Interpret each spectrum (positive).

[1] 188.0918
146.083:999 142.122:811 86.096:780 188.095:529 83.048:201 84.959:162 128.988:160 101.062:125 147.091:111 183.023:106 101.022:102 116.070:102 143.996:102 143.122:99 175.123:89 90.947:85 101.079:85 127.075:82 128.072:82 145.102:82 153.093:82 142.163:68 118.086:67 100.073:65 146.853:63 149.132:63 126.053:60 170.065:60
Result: By mass alone: 127.075 C7H11O2+, 116.070 C5H10NO2+, 86.096 C5H12N+. RT 0.7 min.

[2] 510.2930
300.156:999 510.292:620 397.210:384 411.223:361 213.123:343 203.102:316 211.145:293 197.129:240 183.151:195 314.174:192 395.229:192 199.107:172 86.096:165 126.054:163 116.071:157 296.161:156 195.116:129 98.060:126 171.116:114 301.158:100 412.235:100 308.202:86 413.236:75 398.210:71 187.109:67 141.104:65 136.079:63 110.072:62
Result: By mass alone: 116.071 C5H10NO2+, 98.060 C5H8NO+. RT 2.6 min.

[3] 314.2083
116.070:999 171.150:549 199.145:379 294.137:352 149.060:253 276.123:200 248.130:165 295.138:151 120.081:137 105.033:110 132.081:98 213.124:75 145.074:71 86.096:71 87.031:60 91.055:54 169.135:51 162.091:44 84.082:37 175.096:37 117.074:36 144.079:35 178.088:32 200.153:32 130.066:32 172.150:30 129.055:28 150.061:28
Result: Tentatively Val-Val-Pro, CC(C)C(N)C(=O)NC(C(=O)N1CCCC1C(=O)O)C(C)C or a related isomer (C15H27N3O4, [M+H]+). RT 2.6 min.
Possible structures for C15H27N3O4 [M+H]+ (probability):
Val-Val-Pro, CC(C)C(N)C(=O)NC(C(=O)N1CCCC1C(=O)O)C(C)C (0.32)
other (0.68)

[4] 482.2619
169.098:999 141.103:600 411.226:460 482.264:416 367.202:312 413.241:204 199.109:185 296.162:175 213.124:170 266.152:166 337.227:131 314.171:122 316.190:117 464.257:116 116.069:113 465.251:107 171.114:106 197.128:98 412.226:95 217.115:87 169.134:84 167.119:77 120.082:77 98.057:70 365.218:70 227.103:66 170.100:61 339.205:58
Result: By mass alone: 169.134 C9H17N2O+. RT 2.6 min.

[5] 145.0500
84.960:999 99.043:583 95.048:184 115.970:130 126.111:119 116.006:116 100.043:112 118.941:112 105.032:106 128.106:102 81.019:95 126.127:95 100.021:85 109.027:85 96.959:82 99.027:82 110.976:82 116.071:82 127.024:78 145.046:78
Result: Tentative composition C6H9O4+. Some main peaks are unassigned, so the spectrum may be mixed. RT 0.9 min.

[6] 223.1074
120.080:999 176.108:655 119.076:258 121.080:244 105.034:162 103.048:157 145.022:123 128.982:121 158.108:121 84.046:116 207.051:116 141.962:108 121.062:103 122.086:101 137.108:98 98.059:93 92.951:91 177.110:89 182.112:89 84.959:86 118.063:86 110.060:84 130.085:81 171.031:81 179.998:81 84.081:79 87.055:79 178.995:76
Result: Tentative composition C11H15N2O3+. A better scan would help confirm this. RT 1.9 min.

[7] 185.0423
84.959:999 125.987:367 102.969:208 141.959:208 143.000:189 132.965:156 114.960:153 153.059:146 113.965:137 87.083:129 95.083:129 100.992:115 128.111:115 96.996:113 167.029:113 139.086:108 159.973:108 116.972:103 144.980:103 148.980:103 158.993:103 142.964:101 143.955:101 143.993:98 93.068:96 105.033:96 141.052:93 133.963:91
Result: Unassigned. RT 1.1 min.

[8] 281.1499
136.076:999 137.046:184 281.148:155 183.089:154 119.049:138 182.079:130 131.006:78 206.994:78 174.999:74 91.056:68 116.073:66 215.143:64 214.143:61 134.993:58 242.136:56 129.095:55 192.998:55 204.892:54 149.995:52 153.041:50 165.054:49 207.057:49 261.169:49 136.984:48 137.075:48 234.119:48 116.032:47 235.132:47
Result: Ion C14H21N2O4+, likely [M+H]+ of C14H20N2O4; structure open. Class: Carboxylic acids and derivatives. RT 2.0 min.

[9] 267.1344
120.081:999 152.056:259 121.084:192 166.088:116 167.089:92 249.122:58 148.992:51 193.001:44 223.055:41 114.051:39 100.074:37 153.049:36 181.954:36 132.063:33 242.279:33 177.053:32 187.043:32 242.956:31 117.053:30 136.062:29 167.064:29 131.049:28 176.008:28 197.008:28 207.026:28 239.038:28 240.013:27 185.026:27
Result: Tentative composition C13H19N2O4+. RT 1.2 min.

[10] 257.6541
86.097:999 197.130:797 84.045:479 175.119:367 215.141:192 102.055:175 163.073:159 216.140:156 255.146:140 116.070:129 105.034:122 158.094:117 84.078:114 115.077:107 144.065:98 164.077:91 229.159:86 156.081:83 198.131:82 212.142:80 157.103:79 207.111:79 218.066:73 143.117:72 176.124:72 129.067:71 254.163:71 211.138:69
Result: Unassigned. RT 2.5 min.

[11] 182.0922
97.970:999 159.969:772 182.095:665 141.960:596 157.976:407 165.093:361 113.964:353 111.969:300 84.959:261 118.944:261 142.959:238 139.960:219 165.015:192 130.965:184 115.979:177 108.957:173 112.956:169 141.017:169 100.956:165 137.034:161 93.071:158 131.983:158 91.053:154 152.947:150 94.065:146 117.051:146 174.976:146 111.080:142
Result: Precursor loses C2H7N to 137.034. By mass alone: 111.080 C7H11O+, 94.065 C6H8N+. RT 1.4 min.

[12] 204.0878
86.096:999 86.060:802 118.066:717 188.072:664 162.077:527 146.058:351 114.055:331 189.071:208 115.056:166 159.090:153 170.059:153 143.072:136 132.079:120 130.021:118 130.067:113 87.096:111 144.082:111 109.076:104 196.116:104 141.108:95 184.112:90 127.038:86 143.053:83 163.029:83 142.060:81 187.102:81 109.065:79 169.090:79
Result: Tentative composition C8H14NO5+. A better scan would help confirm this. RT 2.6 min.

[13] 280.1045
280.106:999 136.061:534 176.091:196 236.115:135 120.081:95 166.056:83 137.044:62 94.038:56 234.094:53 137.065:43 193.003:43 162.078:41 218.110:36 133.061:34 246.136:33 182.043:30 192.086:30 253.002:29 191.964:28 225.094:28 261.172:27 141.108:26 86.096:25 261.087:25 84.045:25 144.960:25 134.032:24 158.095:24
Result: Ranked ion formulas (unconfirmed): C11H14N5O4+ (score 0.87, explains 56%). Top candidate: [M+H]+ of C11H13N5O4. Precursor loses CO2 to 236.115. By mass alone: 162.078 C7H8N5+, 120.081 C8H10N+. RT 0.7 min.

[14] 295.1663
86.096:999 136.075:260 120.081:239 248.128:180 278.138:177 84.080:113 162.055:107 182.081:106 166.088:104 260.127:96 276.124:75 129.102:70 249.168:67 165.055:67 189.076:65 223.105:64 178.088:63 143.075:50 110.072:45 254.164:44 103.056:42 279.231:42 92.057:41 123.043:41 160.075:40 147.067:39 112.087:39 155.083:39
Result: Tentatively Ile-Tyr, CCC(C)C(N)C(=O)NC(Cc1ccc(O)cc1)C(=O)O or a related isomer (C15H22N2O4, [M+H]+). RT 2.6 min.
Possible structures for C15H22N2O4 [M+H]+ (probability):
H-Leu-Tyr-OH, CC(C)CC(N)C(=O)NC(Cc1ccc(O)cc1)C(=O)O (0.18)
Ile-Tyr, CCC(C)C(N)C(=O)NC(Cc1ccc(O)cc1)C(=O)O (0.09)
other (0.73)

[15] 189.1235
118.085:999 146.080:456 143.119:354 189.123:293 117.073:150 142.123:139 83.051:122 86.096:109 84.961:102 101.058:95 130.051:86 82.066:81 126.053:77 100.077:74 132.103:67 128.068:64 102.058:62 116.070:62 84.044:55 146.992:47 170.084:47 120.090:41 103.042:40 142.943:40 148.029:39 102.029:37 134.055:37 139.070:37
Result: Ion C8H17N2O3+, likely [M+H]+ of C8H16N2O3; structure open. Some main peaks are unassigned, so the spectrum may be mixed. RT 0.5 min.

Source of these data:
Sample origin: Homo sapiens
Instrument: maXis
Sample metadata: clinical group: rotavirus vaccine responder; material: stool; extract: ethanol extraction; recent antibiotic use: <6 months
Study: CMI - UVA Fecal Metabolomics 10.11.2018
Tags: CMI, GNPS, Fecal, Metabolomics
Repository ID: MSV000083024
